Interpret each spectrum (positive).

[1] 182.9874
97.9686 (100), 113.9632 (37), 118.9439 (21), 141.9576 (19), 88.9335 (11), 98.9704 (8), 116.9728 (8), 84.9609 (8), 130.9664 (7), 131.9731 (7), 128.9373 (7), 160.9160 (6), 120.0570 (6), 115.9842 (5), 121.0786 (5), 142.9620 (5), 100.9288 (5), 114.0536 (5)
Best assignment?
Likely inorganic or metal-containing ion. Eluted at 1.0 min.

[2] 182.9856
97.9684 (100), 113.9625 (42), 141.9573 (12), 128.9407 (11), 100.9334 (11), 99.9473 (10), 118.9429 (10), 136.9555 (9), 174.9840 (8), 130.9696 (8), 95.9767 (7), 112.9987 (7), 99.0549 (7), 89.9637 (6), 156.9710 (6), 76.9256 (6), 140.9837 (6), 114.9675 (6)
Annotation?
Likely inorganic or metal-containing ion. Eluted at 1.0 min.

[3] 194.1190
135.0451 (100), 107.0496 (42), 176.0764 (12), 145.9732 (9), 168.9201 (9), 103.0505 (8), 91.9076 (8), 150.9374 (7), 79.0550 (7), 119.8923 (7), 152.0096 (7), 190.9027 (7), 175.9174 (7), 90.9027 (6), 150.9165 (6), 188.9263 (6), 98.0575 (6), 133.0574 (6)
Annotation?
Ion formula C11H16NO2+; adduct and structure open. A better scan would help confirm this. Eluted at 2.0 min.

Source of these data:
Acquired on: maXis
Run type: blank
Method: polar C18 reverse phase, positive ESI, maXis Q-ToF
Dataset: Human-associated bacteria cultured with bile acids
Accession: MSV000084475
